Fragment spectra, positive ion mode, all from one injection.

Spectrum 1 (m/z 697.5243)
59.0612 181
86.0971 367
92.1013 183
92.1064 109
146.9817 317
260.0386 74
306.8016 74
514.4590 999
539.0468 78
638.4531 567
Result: Composition C37H75N2NaO6P+; not identified further. Likely class: Sphingolipids. Observed at 162 s. CE 30.
Peak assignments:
m/z 59.0612 C2H7N2+
m/z 86.0971 C5H12N+
m/z 146.9817 C2H5NaO4P+
m/z 638.4531 C34H66NNaO6P+

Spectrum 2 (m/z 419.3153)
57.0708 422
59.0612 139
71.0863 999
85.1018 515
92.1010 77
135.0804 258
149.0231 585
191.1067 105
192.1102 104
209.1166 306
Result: Likely formula C26H42O4 ([M+H]+, ion C26H43O4+). Observed at 155 s. CE 30.
Candidates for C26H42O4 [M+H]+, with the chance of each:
Diisononyl phthalate, CC(C)CCCCCCOC(=O)c1ccccc1C(=O)OCCCCCCC(C)C: 30%
Bis(3,5,5-trimethylhexyl) phthalate, CC(CCOC(=O)c1ccccc1C(=O)OCCC(C)CC(C)(C)C)CC(C)(C)C: 8%
Maxacalcitol, C=C1C(=CC=C2CCCC3(C)C2CCC3C(C)OCCC(C)(C)O)CC(O)CC1O: 6%
bis(2,4-dimethylheptyl) benzene-1,2-dicarboxylate, CCCC(C)CC(C)COC(=O)c1ccccc1C(=O)OCC(C)CC(C)CCC: 4%
CC(C)CCCCCCCOC(=O)c1ccccc1C(=O)OCCCCCC(C)C: 3%
something else: 49%
Peak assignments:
m/z 57.0708 C4H9+
m/z 71.0863 C5H11+
m/z 85.1018 C6H13+
m/z 135.0804 C9H11O+
m/z 149.0231 C8H5O3+
m/z 191.1067 C12H15O2+

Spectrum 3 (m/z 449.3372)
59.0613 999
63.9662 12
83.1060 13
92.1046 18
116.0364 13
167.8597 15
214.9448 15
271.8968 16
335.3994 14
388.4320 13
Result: Best ion formula, uncertain: C26H45N2O4+. Observed at 156 s. CE 30.
Candidates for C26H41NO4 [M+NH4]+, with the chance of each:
CC(CCC(=O)NCC(=O)O)C1CCC2C3CC=C4CC(O)CCC4(C)C3CCC12C: 12%
something else: 88%
Peak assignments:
m/z 59.0613 C2H7N2+

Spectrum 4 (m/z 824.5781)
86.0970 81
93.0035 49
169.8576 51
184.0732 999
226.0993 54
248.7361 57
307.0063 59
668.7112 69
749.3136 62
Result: Likely formula C46H82NO9P ([M+H]+, ion C46H83NO9P+). Observed at 152 s. CE 30.
Peak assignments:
m/z 86.0970 C5H12N+
m/z 184.0732 C5H15NO4P+

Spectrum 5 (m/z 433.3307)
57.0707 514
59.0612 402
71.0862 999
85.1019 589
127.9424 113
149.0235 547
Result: Likely formula C27H44O4 ([M+H]+, ion C27H45O4+). Observed at 161 s. CE 30.
Candidates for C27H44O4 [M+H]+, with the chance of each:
CC(C)CCCCCCCOC(=O)c1ccccc1C(=O)OCCCCCCC(C)C: 14%
2-O-decyl 1-O-nonyl benzene-1,2-dicarboxylate, CCCCCCCCCCOC(=O)c1ccccc1C(=O)OCCCCCCCCC: 9%
something else: 77%
Peak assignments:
m/z 57.0707 C4H9+
m/z 71.0862 C5H11+
m/z 85.1019 C6H13+
m/z 149.0235 C8H5O3+

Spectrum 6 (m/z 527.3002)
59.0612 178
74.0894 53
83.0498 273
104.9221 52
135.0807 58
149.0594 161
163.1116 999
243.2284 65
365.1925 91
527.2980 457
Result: Unassigned. Observed at 159 s. CE 30.

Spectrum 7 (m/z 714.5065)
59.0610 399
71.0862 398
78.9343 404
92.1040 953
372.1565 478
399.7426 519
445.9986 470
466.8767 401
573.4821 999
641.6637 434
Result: Tentatively the lipid PE 34:3 (C39H72NO8P, [M+H]+). Some main peaks are unassigned, so the spectrum may be mixed. Observed at 154 s. CE 30.

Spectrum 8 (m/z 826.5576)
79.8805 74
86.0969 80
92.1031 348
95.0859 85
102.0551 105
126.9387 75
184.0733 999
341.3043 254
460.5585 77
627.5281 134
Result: Best ion formula, uncertain: C45H81NO10P+. This spectrum alone may not be enough to confirm it. Observed at 170 s. CE 30.
Candidates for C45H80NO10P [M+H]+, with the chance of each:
CCCCCC=CCC=CCC=CCC=CCCCC(=O)OC(COC(=O)CCCCCCCCCCCCCCCCC)COP(=O)(O)OCCNCC(=O)O: 15%
something else: 85%
Peak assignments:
m/z 86.0969 C5H12N+
m/z 95.0859 C7H11+
m/z 102.0551 C4H8NO2+
m/z 184.0733 C5H15NO4P+

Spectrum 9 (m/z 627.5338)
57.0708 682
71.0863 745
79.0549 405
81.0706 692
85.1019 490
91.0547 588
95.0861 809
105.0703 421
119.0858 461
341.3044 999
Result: Best ion formula, uncertain: C41H71O4+. Observed at 168 s. CE 30.
Peak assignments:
m/z 57.0708 C4H9+
m/z 71.0863 C5H11+
m/z 79.0549 C6H7+
m/z 81.0706 C6H9+
m/z 85.1019 C6H13+
m/z 91.0547 C7H7+
m/z 95.0861 C7H11+
m/z 105.0703 C8H9+
m/z 119.0858 C9H11+

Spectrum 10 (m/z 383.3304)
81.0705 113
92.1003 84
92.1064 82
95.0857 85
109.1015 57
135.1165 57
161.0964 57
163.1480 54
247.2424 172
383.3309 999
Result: [M+H]+ of C27H42O; best candidate, uncertain: Cholest-4,6-Dien-3-One, CC(C)CCCC(C)C1CCC2C3C=CC4=CC(=O)CCC4(C)C3CCC12C. Observed at 167 s. CE 30.
Candidates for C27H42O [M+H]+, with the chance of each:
Cholest-4,6-Dien-3-One, CC(C)CCCC(C)C1CCC2C3C=CC4=CC(=O)CCC4(C)C3CCC12C: 68%
C=C1CCC(=O)CC1=CC=C1CCCC2(C)C1CCC2C(C)CCCC(C)C: 4%
something else: 28%
Peak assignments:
m/z 81.0705 C6H9+
m/z 95.0857 C7H11+
m/z 109.1015 C8H13+
m/z 135.1165 C10H15+
m/z 161.0964 C11H13O+
m/z 163.1480 C12H19+
m/z 247.2424 C18H31+
m/z 383.3309 C27H43O+ (precursor)

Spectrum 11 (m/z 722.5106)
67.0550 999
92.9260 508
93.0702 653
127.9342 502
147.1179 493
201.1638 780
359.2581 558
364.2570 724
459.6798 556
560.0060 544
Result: Best ion formula, uncertain: C41H73NO7P+. Observed at 160 s. CE 30.
Peak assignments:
m/z 67.0550 C5H7+
m/z 93.0702 C7H9+
m/z 147.1179 C11H15+
m/z 201.1638 C15H21+

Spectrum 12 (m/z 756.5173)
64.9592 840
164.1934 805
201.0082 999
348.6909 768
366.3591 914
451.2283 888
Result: Best ion formula, uncertain: C41H75NO9P+. A better scan would help confirm this. Some main peaks are unassigned, so the spectrum may be mixed. Observed at 161 s. CE 30.

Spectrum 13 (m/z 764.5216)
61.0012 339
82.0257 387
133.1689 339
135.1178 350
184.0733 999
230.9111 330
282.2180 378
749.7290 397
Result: Best ion formula, uncertain: C43H75NO8P+. Observed at 158 s. CE 30.

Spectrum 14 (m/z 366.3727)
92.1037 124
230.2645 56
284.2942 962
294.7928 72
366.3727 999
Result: Composition C24H48NO+; not identified further. A better scan would help confirm this. Observed at 161 s. CE 30.

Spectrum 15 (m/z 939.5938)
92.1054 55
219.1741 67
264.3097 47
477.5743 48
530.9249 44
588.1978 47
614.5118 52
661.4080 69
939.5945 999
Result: Best ion formula, uncertain: C56H84NaO10+. Another ion of the same compound would help confirm this. Observed at 159 s. CE 30.

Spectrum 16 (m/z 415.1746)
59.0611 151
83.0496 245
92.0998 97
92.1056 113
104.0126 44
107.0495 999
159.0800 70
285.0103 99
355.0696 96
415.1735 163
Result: Not annotated. Observed at 160 s. CE 30.

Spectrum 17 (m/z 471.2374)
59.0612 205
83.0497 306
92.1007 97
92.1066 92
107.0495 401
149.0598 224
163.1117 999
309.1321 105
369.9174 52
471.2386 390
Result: Likely formula C27H34O7 ([M+H]+, ion C27H35O7+). A better scan would help confirm this. Observed at 159 s. CE 30.
Candidates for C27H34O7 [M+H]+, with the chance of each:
CC(C)(C)c1cc(CCC(=O)OCC2(COC(=O)CCc3ccc(O)cc3)COC2)ccc1O (in silico): 16%
something else: 84%
Peak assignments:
m/z 83.0497 C5H7O+
m/z 107.0495 C7H7O+
m/z 149.0598 C9H9O2+
m/z 163.1117 C11H15O+
m/z 471.2386 C27H35O7+ (precursor)

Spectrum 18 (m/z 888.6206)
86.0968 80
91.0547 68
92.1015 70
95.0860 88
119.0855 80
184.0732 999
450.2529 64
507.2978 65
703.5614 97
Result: No annotation. Observed at 170 s. CE 30.

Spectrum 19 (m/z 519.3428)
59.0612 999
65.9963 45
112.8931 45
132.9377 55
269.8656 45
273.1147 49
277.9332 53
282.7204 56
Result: Best ion formula, uncertain: C29H47N2O6+. Another ion of the same compound would help confirm this. Observed at 168 s. CE 30.
Peak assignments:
m/z 59.0612 C2H7N2+

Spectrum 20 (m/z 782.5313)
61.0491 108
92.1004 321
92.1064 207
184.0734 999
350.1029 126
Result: Best ion formula, uncertain: C43H77NO9P+. Observed at 153 s. CE 30.
Peak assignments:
m/z 184.0734 C5H15NO4P+

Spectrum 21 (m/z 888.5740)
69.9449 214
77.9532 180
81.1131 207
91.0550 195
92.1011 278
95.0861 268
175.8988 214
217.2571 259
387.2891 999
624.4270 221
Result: Best ion formula, uncertain: C50H83NO10P+. Observed at 160 s. CE 30.

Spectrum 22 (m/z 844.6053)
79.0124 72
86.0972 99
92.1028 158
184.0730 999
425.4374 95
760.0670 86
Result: Best ion formula, uncertain: C46H87NO10P+. Likely class: Glycerophospholipids. Observed at 155 s. CE 30.
Peak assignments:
m/z 86.0972 C5H12N+
m/z 184.0730 C9H12O4+•
m/z 425.4374 C28H57O2+

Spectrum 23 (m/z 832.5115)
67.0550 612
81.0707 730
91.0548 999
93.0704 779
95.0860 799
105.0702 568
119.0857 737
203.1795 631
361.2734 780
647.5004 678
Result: Tentatively the lipid PS 40:8 (C46H74NO10P, [M+H]+). Observed at 155 s. CE 30.
Peak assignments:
m/z 67.0550 C5H7+
m/z 81.0707 C6H9+
m/z 91.0548 C7H7+
m/z 93.0704 C7H9+
m/z 95.0860 C7H11+
m/z 105.0702 C8H9+
m/z 119.0857 C9H11+
m/z 203.1795 C15H23+

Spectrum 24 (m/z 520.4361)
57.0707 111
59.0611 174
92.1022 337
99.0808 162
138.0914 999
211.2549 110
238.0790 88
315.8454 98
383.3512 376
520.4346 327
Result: No confident match or formula. Observed at 158 s. CE 30.

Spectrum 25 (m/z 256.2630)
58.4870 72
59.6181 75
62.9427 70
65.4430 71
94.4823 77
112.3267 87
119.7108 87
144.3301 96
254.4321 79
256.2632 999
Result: Best ion formula, uncertain: C16H34NO+. A better scan would help confirm this. Observed at 170 s. CE 30.

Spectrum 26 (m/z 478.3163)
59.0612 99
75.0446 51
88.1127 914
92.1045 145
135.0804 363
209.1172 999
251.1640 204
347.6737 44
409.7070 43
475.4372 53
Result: Best ion formula, uncertain: C27H44NO6+. The spectrum may be mixed. Observed at 152 s. CE 30.
Peak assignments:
m/z 75.0446 C3H7O2+
m/z 135.0804 C9H11O+
m/z 209.1172 C12H17O3+

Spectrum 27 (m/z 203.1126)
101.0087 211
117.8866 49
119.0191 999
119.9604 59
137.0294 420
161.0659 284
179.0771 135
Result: Probably not a sample metabolite as such: magnesium adduct ion, MgC8H19O4+. Observed at 162 s. CE 30.

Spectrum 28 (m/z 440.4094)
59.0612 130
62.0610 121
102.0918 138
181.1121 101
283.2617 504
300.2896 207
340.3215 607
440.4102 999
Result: Likely formula C27H53NO3 ([M+H]+, ion C27H54NO3+). Observed at 162 s. CE 30.

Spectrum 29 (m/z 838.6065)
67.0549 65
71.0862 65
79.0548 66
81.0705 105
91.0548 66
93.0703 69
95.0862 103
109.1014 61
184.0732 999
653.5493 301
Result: Unassigned. The spectrum may be mixed. Observed at 168 s. CE 30.

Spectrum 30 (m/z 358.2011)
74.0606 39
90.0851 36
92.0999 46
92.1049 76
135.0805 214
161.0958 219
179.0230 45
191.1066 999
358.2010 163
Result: [M+NH4]+ of C21H24O4, probably Bisphenol A diglycidyl ether, CC(C)(c1ccc(OCC2CO2)cc1)c1ccc(OCC2CO2)cc1. Observed at 153 s. CE 30.
Candidates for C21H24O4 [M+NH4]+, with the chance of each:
Bisphenol A diglycidyl ether, CC(C)(c1ccc(OCC2CO2)cc1)c1ccc(OCC2CO2)cc1: 88%
something else: 12%
Peak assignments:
m/z 135.0805 C9H11O+
m/z 161.0958 C11H13O+
m/z 191.1066 C12H15O2+
m/z 358.2010 C21H28NO4+ (precursor)

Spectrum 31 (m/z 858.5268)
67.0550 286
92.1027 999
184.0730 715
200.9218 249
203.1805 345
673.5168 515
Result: Best ion formula, uncertain: C46H78NNaO10P+. Another ion of the same compound would help confirm this. Observed at 159 s. CE 30.

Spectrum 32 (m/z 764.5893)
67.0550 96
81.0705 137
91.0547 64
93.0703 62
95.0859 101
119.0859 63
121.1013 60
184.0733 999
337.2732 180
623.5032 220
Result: No annotation. Observed at 172 s. CE 30.

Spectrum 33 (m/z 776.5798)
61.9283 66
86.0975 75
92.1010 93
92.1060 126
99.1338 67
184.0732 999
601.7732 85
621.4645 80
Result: Tentatively the lipid PC 34:1;O (C42H82NO9P, [M+H]+). Observed at 164 s. CE 30.
Peak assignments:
m/z 86.0975 C5H12N+
m/z 184.0732 C5H15NO4P+

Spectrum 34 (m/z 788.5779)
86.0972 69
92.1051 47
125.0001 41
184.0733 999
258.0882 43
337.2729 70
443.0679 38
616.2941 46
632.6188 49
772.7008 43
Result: Best ion formula, uncertain: C43H83NO9P+. Observed at 153 s. CE 30.
Peak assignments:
m/z 86.0972 C5H12N+
m/z 125.0001 C2H6O4P+
m/z 184.0733 C5H15NO4P+

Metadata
Species: Homo sapiens
Mass spectrometer: Thermo Q Exactive Orbitrap
Study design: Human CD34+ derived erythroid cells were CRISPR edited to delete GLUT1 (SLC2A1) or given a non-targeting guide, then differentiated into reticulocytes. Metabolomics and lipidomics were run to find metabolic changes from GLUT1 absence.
Material: cultured CD34+-derived reticulocytes
Extract: MeOH:MeCN:H2O (5:3:2)
Method: lipidomics, positive mode
Title: Complete absence of GLUT1 does not impair human terminal erythroid differentiation
Accession: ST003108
